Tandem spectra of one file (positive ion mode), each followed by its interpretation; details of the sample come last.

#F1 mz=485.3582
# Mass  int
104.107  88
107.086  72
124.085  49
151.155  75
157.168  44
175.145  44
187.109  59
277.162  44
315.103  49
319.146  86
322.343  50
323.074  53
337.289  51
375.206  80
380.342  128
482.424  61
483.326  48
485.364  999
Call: No formula scored well. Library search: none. RT = 601 s

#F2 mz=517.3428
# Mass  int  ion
95.084  70
103.055  74  C8H7+
120.080  300  C8H10N+
121.085  84
121.102  75  C9H13+
166.084  126
174.095  132
184.072  95
252.071  79
266.281  297
267.287  95
275.166  73
307.245  182  C20H35S+
324.271  999  C20H38NS+ (C10H11NO3 lost)
325.273  389
325.307  91
414.334  302  C27H44NO2+ (C3H5NOS lost)
517.348  373  C30H49N2O3S+ (precursor)
Call: Likely formula C30H48N2O3S ([M+H]+, ion C30H49N2O3S+). RT = 576 s.
Structure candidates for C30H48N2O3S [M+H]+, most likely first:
- CCCCCC=CCC=CCCCCCCCCNC(CS)C(=O)NC(Cc1ccccc1)C(=O)O (in silico) 16%
- O=C(O)C(Cc1ccccc1)NC(=O)C1CSC2(CCCCCCCCCCCCCCCCC2)N1 (in silico) 5%
- none of these 79%

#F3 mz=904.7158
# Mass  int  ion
86.100  36
184.073  999  C5H15NO4P+
185.073  40
201.126  34
251.230  31
341.292  30
627.525  61
628.527  33
629.535  45
667.504  35
732.235  35
780.539  36
784.618  29
806.566  30
844.614  29
900.681  44
902.691  170
904.712  153  C54H99NO7P+ (precursor)
Call: Likely formula C54H98NO7P ([M+H]+, ion C54H99NO7P+). Class: Glycerophospholipids. RT = 557 s

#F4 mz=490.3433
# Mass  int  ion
249.068  119  C13H14O3P+
305.130  378  C17H22O3P+ (C12H27N lost)
306.133  47
361.192  999  C21H30O3P+ (C8H19N lost)
362.195  244
363.199  20
417.254  281  C25H38O3P+ (C4H11N lost)
418.260  76
473.319  94
474.324  26
Call: Ion formula probably C29H49NO3P+. RT = 587 s.
Structure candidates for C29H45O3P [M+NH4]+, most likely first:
- CC(C)(C)c1ccc(OP(C)(=O)Oc2ccc(C(C)(C)C)cc2C(C)(C)C)c(C(C)(C)C)c1 24%
- bis(2,4-ditert-butylphenyl) methyl phosphite, COP(Oc1ccc(C(C)(C)C)cc1C(C)(C)C)Oc1ccc(C(C)(C)C)cc1C(C)(C)C 7%
- none of these 69%

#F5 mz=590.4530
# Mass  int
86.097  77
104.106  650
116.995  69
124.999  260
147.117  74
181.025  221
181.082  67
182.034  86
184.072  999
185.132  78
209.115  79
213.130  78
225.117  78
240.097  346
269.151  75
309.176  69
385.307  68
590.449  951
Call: Small ions: 147.117 C11H15+, 86.097 C5H12N+. No formula scored well. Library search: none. RT = 573 s

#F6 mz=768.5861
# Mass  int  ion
146.982  41
184.073  999  C5H15NO4P+
185.076  39
563.538  37
709.514  149  C41H74O7P+ (C3H9N lost)
710.518  57
711.526  31
766.574  46
768.588  125  C44H83NO7P+ (precursor)
Call: Ion formula probably C44H83NO7P+. A better scan would help confirm this. RT = 546 s

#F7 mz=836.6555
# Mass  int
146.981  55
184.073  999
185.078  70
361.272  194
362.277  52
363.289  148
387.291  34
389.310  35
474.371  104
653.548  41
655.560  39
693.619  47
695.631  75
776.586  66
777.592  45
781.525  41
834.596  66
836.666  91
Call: Ion formula probably C45H92N2O9P+. The selected precursor is its M+1 isotope peak. RT = 579 s

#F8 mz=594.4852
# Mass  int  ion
100.972  81
104.107  999  C5H14NO+
122.101  71
125.003  92
177.086  123
184.073  863  C5H15NO4P+
191.065  86
196.068  69
223.051  76
251.128  122
263.160  70
265.139  73
313.098  93
334.181  80
344.085  77
591.450  82
592.469  173
594.483  934  C32H69NO6P+ (precursor)
Call: Tentatively the lipid LPC O-24:0 (C32H68NO6P, [M+H]+). RT = 537 s

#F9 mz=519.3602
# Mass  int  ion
116.056  109
120.080  330  C8H10N+
123.082  88
163.070  77
166.089  116  C6H16NO2S+
174.092  126  C11H12NO+
206.062  260
268.299  454  C18H38N+
269.299  82
309.263  97
326.285  999
327.290  369
370.339  97
416.352  185  C27H46NO2+ (C3H5NOS lost)
417.353  149  C28H49S+ (C2H2N2O3 lost)
502.338  100
517.449  97
519.361  235  C30H51N2O3S+ (precursor)
Call: Likely formula C30H50N2O3S ([M+H]+, ion C30H51N2O3S+). Class: Carboxylic acids and derivatives. RT = 605 s.
Structure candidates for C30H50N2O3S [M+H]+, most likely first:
- CCCCCCCCC=CCCCCCCCCNC(CS)C(=O)NC(Cc1ccccc1)C(=O)O (in silico) 13%
- CCCCCCCCCCCCCCCCCC1NC(C(=O)NC(Cc2ccccc2)C(=O)O)CS1 (in silico) 7%
- none of these 80%

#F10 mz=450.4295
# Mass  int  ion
81.065  70
95.096  57
101.058  97
102.092  192  C5H12NO+
108.087  59
123.083  55
149.096  60  C10H13O+
165.130  60
193.110  60
202.998  83
203.145  124
217.109  55
311.293  391  C20H39O2+ (C9H17N lost)
312.297  121
328.323  55
368.352  999  C23H46NO2+ (C6H10 lost)
368.456  54
369.357  108
Call: Ion formula probably C29H56NO2+. RT = 581 s

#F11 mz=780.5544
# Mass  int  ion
146.981  60
184.073  999  C5H15NO4P+
185.076  25
361.271  36
387.288  25
389.304  77  C25H41O3+
390.305  28
392.291  26
575.505  27
597.483  68  C32H70O7P+ (C12H9NO lost)
598.493  23
721.477  76  C41H70O8P+ (C3H9N lost)
722.479  28
780.550  125  C44H79NO8P+ (precursor)
Call: Tentatively the lipid PC 36:5 (C44H78NO8P, [M+H]+). A better scan would help confirm this. RT = 539 s

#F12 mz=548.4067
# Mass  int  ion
83.088  25
98.986  77
121.066  23
155.012  25
155.023  31
184.071  21
229.036  22
376.393  999  C26H50N+ (C3H9O6P lost)
377.399  286
378.395  30
394.401  136
395.415  82
408.388  25
433.333  22
474.372  125
530.389  51
548.403  174  C29H59NO6P+ (precursor)
Call: Tentatively the lipid LPE O-24:2 (C29H58NO6P, [M+H]+). A better scan would help confirm this. RT = 569 s

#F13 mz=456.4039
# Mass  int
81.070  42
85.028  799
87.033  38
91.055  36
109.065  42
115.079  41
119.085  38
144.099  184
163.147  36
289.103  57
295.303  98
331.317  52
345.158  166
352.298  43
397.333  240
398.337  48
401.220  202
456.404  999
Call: Ion formula probably C27H54NO4+. RT = 557 s

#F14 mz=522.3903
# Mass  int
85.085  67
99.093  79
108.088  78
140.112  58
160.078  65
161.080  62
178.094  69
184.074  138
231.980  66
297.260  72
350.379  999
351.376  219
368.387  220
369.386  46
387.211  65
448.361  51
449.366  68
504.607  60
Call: Ion formula probably C27H57NO6P+. A better scan would help confirm this. RT = 564 s

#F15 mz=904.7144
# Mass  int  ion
84.091  23
184.074  999  C5H15NO4P+
185.077  30
341.306  43
627.536  33
717.528  22
843.597  22
901.720  20
902.723  31
904.724  122  C54H99NO7P+ (precursor)
Call: Probably PC O-46:6, C54H98NO7P, as [M+H]+. A better scan would help confirm this. RT = 590 s

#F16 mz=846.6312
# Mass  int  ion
86.096  37
146.982  45
184.072  999  C5H15NO4P+
185.076  64
641.583  29
643.602  21
659.592  32
665.579  33
785.537  28
787.564  101  C47H80O7P+ (C3H9N lost)
788.561  30
789.569  86
790.574  38
791.586  30
844.607  27
846.633  141  C50H89NO7P+ (precursor)
Call: Tentatively the lipid PC O-42:7 (C50H88NO7P, [M+H]+). A better scan would help confirm this. RT = 543 s

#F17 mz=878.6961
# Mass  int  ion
146.981  39
184.072  999  C5H15NO4P+
185.076  45
817.604  59
818.606  26
819.619  51
820.631  25
874.670  20
875.661  24
876.678  120
878.698  194  C52H97NO7P+ (precursor)
Call: Likely formula C52H96NO7P ([M+H]+, ion C52H97NO7P+). RT = 545 s

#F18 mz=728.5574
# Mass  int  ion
146.982  105
184.073  996  C5H15NO4P+
307.299  110  C21H39O+
337.272  527  C21H37O3+
338.278  170
339.287  999
340.292  169
392.291  162  C20H43NO4P+
542.491  605  C36H64NO2+ (C5H15O5P lost)
543.494  288
544.498  67
587.534  107
589.558  106
666.483  465  C38H69NO6P+ (C3H10O lost)
667.483  278
668.483  70
725.556  278
726.559  112
Call: Ion formula probably C41H79NO7P+. RT = 558 s

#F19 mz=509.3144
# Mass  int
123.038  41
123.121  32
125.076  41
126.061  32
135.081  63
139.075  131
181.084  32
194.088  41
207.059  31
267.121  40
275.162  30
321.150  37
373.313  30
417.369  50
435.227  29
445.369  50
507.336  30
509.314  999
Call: Ion formula probably C30H47NaO3P+. This ion alone may not settle the call. RT = 604 s

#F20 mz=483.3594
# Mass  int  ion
85.029  56  C4H5O2+
97.009  65
109.119  48
111.119  72
133.099  52
151.137  61
172.079  163  C8H14NOS+
182.198  49
264.275  66
266.284  142  C18H36N+
324.271  999  C20H38NS+ (C7H13NO3 lost)
325.236  61
325.273  129
326.269  58  C19H36NO3+ (C8H15NS lost)
334.341  107
380.352  218  C24H46NO2+ (C3H5NOS lost)
437.358  50
483.356  276  C27H51N2O3S+ (precursor)
Call: Likely formula C27H50N2O3S ([M+H]+, ion C27H51N2O3S+). Class: Carboxylic acids and derivatives. A better scan would help confirm this. RT = 577 s

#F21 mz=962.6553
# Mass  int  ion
123.117  21
184.077  29
185.078  26
186.082  21
207.137  23
417.250  107
418.263  57  C21H42NO3P2+
473.260  24
473.318  999  C36H41+
474.322  353
490.353  31
495.292  154
496.303  24
725.551  46
726.561  27
759.574  30
810.628  23
816.580  24
Call: Likely formula C29H45O3P ([2M+NH4]+, ion C58H94NO6P2+). This ion alone may not settle the call. RT = 589 s

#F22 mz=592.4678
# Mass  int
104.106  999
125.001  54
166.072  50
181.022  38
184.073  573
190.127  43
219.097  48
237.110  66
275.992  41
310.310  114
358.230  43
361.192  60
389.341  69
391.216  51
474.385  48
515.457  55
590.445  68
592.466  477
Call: Composition C32H67NO6P+; not identified further. RT = 586 s

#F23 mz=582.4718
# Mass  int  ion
84.083  34
97.102  40
102.091  56  C5H12NO+
107.145  43
123.116  179  C9H15+
127.033  31
128.105  42
137.134  31
238.154  35
308.148  33
311.293  450  C20H39O2+
312.299  58
368.352  999  C23H46NO2+
368.407  33
369.355  370
370.370  52
394.363  61
582.477  169  C34H64NO6+ (precursor)
Call: Ion formula probably C34H64NO6+. A better scan would help confirm this. RT = 572 s

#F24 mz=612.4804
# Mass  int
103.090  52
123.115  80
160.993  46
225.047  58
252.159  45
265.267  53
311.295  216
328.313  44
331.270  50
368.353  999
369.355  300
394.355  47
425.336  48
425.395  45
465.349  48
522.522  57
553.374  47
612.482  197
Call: Ion formula probably C35H66NO7+. A better scan would help confirm this. RT = 532 s

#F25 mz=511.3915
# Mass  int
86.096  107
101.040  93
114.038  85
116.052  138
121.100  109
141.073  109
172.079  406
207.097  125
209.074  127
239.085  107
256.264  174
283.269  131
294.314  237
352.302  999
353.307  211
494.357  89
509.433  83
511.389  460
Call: Formula candidates: C29H55N2O3S+, score 0.55. Top candidate: [M+H]+ of C29H54N2O3S. Assuming C29H55N2O3S+: fragment formulas: 352.302 C22H42NS+, 294.314 C20H40N+, 209.074 C10H13N2OS+, 172.079 C8H14NOS+, 141.073 C8H13S+, 121.100 C9H13+, 116.052 C5H10NS+, 86.096 C5H12N+. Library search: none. RT = 606 s

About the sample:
Sample origin: Homo sapiens
Instrument: maXis
Method: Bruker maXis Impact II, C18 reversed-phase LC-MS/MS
Material: sputum
Clinical group: cystic fibrosis
Extract: ethyl acetate and methanol
Project: Longitudinal CF Sputum Samples
